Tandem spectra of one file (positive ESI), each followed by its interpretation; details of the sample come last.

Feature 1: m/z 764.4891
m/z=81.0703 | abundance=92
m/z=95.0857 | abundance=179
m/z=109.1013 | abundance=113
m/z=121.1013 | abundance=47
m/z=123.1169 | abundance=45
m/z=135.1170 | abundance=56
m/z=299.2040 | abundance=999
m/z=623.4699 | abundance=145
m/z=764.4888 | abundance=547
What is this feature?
Neutral losses: C2H8NO4P to 623.4699. Low-mass fragments fit 135.1170 C10H15+, 109.1013 C8H13+, 95.0857 C7H11+, 81.0703 C6H9+. RT = 16.1 min

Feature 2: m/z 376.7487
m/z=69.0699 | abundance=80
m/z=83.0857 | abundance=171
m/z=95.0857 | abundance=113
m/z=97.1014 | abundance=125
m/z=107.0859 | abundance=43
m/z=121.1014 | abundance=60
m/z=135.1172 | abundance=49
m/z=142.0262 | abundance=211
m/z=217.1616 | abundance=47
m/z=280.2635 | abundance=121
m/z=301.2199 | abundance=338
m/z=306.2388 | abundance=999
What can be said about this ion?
Low-mass fragments fit 121.1014 C9H13+, 97.1014 C7H13+, 95.0857 C7H11+, 83.0857 C6H11+, 69.0699 C5H9+. RT = 16.1 min

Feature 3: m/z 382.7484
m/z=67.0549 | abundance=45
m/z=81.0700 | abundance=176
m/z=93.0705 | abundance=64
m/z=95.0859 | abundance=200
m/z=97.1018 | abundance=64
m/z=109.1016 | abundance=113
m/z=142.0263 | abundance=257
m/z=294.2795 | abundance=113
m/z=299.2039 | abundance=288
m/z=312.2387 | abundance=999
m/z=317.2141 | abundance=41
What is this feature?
Low-mass fragments fit 109.1016 C8H13+, 97.1018 C7H13+, 95.0859 C7H11+, 81.0700 C6H9+. RT = 16.1 min

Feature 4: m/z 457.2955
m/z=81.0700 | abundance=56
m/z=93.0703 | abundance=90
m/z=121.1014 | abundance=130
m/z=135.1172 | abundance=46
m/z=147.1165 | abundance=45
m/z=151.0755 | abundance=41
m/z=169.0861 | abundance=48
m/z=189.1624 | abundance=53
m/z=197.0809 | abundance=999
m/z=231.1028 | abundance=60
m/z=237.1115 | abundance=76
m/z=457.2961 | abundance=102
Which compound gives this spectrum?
Tentative formulas, best first: C28H41O5+ 0.59. Under C28H41O5+: peaks explained: 237.1115 C13H17O4+, 197.0809 C10H13O4+, 169.0861 C9H13O3+, 151.0755 C9H11O2+, 147.1165 C11H15+, 135.1172 C10H15+, 121.1014 C9H13+, 93.0703 C7H9+, 81.0700 C6H9+. RT = 16.1 min

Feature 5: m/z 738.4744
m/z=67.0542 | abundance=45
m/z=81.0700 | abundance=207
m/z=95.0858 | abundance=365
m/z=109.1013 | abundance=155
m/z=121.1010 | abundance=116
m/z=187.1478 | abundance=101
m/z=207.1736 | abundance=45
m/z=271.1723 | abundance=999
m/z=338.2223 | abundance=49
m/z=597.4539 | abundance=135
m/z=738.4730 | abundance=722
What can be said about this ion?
Neutral losses: C2H8NO4P to 597.4539. Low-mass fragments fit 121.1010 C9H13+, 109.1013 C8H13+, 95.0858 C7H11+, 81.0700 C6H9+. RT = 16.2 min

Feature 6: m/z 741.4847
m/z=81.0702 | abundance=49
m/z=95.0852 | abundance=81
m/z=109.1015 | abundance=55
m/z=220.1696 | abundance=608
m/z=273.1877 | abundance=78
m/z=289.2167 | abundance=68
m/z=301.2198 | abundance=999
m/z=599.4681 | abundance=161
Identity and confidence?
Low-mass fragments fit 109.1015 C8H13+, 95.0852 C7H11+. RT = 16.5 min

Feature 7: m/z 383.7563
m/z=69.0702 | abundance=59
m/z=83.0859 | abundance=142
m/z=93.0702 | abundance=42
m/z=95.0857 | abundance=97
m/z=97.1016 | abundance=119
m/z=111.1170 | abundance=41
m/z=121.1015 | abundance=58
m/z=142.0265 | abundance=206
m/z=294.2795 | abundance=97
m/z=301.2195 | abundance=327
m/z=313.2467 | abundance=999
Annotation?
Low-mass fragments fit 121.1015 C9H13+, 97.1016 C7H13+, 95.0857 C7H11+, 83.0859 C6H11+, 69.0702 C5H9+. RT = 16.9 min

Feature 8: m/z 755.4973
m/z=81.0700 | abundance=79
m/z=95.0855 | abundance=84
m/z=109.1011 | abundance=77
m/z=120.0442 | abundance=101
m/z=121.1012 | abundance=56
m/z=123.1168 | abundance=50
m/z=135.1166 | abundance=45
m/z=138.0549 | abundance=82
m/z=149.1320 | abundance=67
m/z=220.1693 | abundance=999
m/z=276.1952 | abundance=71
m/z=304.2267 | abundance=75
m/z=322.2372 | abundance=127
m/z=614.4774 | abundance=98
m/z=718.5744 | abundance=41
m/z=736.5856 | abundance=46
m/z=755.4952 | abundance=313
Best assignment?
Low-mass fragments fit 149.1320 C11H17+, 138.0549 C7H8NO2+, 121.1012 C9H13+, 109.1011 C8H13+, 95.0855 C7H11+, 81.0700 C6H9+. Tentative formulas, best first: C40H72N2O9P+ 0.10. RT = 17.1 min

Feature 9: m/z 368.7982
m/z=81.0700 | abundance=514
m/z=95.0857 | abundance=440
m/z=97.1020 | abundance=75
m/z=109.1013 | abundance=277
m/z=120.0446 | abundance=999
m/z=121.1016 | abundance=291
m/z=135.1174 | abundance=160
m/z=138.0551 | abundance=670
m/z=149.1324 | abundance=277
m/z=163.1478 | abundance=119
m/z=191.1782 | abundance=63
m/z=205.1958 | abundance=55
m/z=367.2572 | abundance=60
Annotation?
Low-mass fragments fit 163.1478 C12H19+, 149.1324 C11H17+, 138.0551 C7H8NO2+, 121.1016 C9H13+, 109.1013 C8H13+, 95.0857 C7H11+, 81.0700 C6H9+. RT = 17.2 min

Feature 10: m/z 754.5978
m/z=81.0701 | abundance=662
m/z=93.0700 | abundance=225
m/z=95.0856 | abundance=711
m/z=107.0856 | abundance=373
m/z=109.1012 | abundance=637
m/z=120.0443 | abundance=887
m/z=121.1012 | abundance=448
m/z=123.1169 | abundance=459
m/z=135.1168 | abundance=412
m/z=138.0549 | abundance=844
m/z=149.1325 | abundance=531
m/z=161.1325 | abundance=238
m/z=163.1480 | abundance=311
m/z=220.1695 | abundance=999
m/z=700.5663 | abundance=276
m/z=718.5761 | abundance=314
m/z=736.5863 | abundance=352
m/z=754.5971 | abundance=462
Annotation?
Neutral losses: H2O to 736.5863, 2 H2O to 718.5761, 3 H2O to 700.5663. Low-mass fragments fit 163.1480 C12H19+, 161.1325 C12H17+, 149.1325 C11H17+, 138.0549 C7H8NO2+, 135.1168 C10H15+, 123.1169 C9H15+, 121.1012 C9H13+, 109.1012 C8H13+, 107.0856 C8H11+, 95.0856 C7H11+, 93.0700 C7H9+, 81.0701 C6H9+. RT = 17.2 min

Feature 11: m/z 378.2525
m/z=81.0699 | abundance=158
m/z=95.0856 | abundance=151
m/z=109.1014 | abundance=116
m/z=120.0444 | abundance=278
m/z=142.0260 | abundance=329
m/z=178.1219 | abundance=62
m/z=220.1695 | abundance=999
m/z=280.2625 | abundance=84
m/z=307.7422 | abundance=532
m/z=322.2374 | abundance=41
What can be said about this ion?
Low-mass fragments fit 109.1014 C8H13+, 95.0856 C7H11+, 81.0699 C6H9+. RT = 17.3 min

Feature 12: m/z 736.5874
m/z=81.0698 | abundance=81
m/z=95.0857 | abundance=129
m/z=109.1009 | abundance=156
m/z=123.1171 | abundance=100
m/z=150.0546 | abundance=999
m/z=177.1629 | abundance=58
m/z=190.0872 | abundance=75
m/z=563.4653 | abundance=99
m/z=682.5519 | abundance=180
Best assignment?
Low-mass fragments fit 123.1171 C9H15+, 109.1009 C8H13+, 95.0857 C7H11+, 81.0698 C6H9+. RT = 17.3 min

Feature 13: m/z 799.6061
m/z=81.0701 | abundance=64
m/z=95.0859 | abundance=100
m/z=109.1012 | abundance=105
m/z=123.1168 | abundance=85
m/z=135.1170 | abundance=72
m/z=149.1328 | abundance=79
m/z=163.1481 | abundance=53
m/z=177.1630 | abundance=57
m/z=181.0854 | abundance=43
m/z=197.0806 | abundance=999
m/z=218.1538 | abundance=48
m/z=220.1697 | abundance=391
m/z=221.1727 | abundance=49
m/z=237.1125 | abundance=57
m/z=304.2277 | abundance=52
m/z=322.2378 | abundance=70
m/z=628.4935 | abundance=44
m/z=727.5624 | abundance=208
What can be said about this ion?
Low-mass fragments fit 163.1481 C12H19+, 149.1328 C11H17+, 135.1170 C10H15+, 123.1168 C9H15+, 109.1012 C8H13+, 95.0859 C7H11+, 81.0701 C6H9+. RT = 17.4 min

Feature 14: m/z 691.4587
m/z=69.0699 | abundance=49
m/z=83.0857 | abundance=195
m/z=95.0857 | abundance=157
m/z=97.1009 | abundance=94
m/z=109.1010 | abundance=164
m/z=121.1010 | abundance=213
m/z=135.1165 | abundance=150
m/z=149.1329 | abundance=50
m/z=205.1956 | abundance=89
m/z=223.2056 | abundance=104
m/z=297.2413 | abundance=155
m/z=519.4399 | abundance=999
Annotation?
Low-mass fragments fit 135.1165 C10H15+, 121.1010 C9H13+, 109.1010 C8H13+, 97.1009 C7H13+, 95.0857 C7H11+, 83.0857 C6H11+. Tentative formulas, best first: C43H63O7+ 0.11. RT = 17.5 min

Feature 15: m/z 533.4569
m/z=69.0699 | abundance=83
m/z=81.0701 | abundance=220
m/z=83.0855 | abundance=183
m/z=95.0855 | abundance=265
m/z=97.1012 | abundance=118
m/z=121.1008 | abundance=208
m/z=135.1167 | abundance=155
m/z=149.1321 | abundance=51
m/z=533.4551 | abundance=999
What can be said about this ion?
Ion C34H61O4+, likely [M+H-H2O]+ of C34H62O5; structure open. Likely class: Glycerolipids. RT = 17.5 min.
Assigned peaks: 533.4551: precursor | 149.1321: C11H17+ | 135.1167: C10H15+ | 121.1008: C9H13+ | 97.1012: C7H13+ | 95.0855: C7H11+ | 83.0855: C6H11+ | 81.0701: C6H9+ | 69.0699: C5H9+

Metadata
Organism: Pseudoalteromonas
Acquired on: impact II
Study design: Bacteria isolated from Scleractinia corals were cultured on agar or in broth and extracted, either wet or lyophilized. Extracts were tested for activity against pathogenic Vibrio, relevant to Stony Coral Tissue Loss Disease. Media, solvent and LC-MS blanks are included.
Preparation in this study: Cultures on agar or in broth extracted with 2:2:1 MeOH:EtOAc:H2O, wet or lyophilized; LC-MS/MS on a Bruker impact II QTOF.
Run details: extract: Lyophilized; medium: agar; strain: DL2-2.2
Title: Bacterial Isolates from Scleractinia Coral
